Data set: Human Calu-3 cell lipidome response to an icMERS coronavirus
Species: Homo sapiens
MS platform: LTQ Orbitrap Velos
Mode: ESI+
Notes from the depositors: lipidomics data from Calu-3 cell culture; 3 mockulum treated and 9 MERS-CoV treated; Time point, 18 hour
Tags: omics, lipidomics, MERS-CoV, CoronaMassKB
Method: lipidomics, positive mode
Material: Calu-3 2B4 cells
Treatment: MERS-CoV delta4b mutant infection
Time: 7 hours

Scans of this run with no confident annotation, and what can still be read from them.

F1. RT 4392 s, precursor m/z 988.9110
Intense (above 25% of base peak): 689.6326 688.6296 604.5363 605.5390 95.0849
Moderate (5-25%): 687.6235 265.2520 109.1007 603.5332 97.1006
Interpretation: Tentative composition C63H120NO6+. What was isolated is the M+2 isotope of that ion.

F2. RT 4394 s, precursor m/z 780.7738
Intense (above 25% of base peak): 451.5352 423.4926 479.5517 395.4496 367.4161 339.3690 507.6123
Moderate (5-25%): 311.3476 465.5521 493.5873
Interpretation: Tentative composition C50H102NO4+. This scan alone may not settle the call.

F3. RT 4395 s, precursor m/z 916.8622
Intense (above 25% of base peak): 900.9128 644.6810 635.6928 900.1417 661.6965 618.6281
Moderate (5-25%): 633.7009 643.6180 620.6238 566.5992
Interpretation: Tentative composition C59H114NO5+. This scan alone may not settle the call.

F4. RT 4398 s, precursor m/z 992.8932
Intense (above 25% of base peak): 647.7047 [C45H91O+] 710.7372 [C46H96NO3+] 975.9444 625.6077 709.7241 626.6292
Moderate (5-25%): 974.9469 708.8046 735.8055 712.7601
Interpretation: Tentative composition C65H118NO5+. This scan alone may not settle the call.

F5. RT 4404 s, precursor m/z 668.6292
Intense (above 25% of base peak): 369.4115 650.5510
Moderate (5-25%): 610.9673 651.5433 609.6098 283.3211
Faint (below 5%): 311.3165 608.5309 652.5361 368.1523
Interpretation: Tentative composition C45H82NO2+. This scan alone may not settle the call.

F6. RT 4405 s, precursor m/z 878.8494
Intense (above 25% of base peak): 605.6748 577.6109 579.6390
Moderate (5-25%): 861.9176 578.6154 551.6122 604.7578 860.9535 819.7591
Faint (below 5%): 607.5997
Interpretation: Tentative composition C56H112NO5+. This scan alone may not settle the call.

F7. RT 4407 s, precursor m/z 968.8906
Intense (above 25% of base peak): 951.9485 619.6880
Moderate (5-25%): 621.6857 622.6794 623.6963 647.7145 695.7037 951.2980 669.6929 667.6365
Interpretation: Tentative composition C63H118NO5+. This scan alone may not settle the call.

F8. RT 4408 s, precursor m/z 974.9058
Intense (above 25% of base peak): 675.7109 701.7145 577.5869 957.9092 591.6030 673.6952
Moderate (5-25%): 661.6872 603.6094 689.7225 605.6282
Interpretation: Tentative composition C62H120NO6+.

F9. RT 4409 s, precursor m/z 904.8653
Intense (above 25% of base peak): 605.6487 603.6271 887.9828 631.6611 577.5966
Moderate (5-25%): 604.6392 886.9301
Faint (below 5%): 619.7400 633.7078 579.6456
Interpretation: Tentative composition C58H114NO5+. This scan alone may not settle the call.

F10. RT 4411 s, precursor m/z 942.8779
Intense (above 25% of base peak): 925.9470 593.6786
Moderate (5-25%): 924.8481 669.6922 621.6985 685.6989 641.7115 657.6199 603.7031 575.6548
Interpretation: Tentative composition C61H116NO5+. This scan alone may not settle the call.

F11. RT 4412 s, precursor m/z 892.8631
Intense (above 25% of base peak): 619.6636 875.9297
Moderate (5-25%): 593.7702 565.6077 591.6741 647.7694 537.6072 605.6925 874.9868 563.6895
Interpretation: Tentative composition C57H114NO5+.

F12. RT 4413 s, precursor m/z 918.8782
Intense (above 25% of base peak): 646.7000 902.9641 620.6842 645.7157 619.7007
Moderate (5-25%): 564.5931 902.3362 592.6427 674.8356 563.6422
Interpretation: Tentative composition C59H116NO5+.

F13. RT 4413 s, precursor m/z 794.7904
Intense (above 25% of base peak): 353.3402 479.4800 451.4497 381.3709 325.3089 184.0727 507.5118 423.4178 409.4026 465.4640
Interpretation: Unassigned.

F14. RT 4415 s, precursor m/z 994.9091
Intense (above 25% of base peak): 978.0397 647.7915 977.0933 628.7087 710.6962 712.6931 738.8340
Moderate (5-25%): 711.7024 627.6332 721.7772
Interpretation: Tentative composition C65H120NO5+. Another ion of the same compound would help confirm this.

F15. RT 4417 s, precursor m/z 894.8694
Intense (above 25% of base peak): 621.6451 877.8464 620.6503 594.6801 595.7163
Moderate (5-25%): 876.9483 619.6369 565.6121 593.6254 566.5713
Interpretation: Tentative composition C57H114NO5+. What was isolated is the M+2 isotope of that ion.

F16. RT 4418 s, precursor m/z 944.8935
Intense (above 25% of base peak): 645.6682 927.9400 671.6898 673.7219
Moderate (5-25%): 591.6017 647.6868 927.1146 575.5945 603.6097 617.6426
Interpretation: Tentative composition C61H118NO5+. This scan alone may not settle the call.

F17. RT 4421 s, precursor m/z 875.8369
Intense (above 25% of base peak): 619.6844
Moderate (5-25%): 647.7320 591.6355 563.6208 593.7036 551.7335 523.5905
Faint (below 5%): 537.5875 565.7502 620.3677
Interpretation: Ion formula C57H111O5+; adduct and structure open. This scan alone may not settle the call. Some main peaks are unassigned, so the spectrum may be mixed.

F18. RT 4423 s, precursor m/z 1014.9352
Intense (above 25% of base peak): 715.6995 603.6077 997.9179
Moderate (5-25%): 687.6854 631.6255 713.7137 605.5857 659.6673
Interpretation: Ion formula C65H124NO6+; adduct and structure open. This scan alone may not settle the call.

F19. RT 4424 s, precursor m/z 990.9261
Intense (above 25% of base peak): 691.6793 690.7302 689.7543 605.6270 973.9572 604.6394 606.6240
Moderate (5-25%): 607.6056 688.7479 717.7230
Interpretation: Tentative composition C63H122NO6+. What was isolated is the M+2 isotope of that ion.

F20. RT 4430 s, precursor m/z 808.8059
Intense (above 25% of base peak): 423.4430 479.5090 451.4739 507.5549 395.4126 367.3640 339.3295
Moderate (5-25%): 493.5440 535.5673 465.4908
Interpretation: Tentative composition C52H106NO4+. This scan alone may not settle the call.

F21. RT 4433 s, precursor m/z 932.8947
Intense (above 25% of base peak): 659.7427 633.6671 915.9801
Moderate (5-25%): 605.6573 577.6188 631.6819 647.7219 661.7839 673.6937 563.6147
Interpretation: Tentative composition C60H118NO5+.

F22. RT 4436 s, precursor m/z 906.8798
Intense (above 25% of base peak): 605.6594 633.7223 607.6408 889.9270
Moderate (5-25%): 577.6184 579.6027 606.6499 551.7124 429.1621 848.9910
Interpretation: Tentative composition C58H116NO5+.

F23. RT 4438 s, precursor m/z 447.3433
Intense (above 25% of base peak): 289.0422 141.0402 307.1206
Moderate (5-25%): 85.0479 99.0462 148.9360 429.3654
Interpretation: Tentative composition C28H47O4+. This scan alone may not settle the call. Some main peaks are unassigned, so the spectrum may be mixed.

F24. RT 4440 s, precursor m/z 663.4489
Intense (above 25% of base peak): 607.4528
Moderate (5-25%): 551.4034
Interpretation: Ion formula C42H64O4P+; adduct and structure open. This scan alone may not settle the call. Some main peaks are unassigned, so the spectrum may be mixed.

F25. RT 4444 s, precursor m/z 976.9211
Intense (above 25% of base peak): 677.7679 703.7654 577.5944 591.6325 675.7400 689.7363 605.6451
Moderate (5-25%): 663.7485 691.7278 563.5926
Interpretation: Tentative composition C62H122NO6+.

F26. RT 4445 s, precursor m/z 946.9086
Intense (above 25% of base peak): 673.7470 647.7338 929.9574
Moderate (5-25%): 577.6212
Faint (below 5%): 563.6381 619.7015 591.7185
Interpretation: Tentative composition C61H120NO5+. This scan alone may not settle the call.

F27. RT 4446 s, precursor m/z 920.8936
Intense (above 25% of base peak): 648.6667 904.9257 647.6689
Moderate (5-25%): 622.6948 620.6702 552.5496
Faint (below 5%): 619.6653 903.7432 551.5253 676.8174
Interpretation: Tentative composition C59H118NO5+.

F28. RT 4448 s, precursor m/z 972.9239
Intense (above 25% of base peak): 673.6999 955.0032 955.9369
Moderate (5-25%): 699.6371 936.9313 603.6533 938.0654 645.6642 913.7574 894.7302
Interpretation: Tentative composition C63H122NO5+.

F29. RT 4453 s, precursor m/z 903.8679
Intense (above 25% of base peak): 257.2467 [C16H33O2+]
Moderate (5-25%): 97.1006 [C7H13+] 111.1163 [C8H15+] 285.2778 [C18H37O2+] 647.6313 [C43H83O3+] 551.5012 [C35H67O4+] 95.0850 [C7H11+] 109.1006 [C8H13+] 604.5383
Faint (below 5%): 603.5327
Interpretation: Tentative composition C59H115O5+.

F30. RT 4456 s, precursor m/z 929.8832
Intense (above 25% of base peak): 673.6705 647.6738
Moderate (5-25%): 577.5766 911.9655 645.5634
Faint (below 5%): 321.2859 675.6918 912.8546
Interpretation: Tentative composition C61H117O5+. This scan alone may not settle the call.

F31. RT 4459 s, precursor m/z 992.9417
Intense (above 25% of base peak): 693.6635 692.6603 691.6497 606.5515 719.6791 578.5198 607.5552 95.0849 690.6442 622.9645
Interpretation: Tentative composition C63H124NO6+. What was isolated is the M+2 isotope of that ion.

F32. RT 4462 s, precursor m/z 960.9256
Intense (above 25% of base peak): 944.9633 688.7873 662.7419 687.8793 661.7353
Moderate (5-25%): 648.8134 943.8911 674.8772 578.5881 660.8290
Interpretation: Tentative composition C62H122NO5+. This scan alone may not settle the call.

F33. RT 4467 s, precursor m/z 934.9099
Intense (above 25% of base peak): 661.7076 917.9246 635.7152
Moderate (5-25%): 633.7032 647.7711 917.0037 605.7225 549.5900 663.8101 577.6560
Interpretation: Tentative composition C60H120NO5+. This scan alone may not settle the call.

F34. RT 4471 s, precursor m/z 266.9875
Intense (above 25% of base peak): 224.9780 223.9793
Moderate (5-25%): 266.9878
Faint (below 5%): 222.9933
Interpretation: Likely inorganic or metal-containing ion.
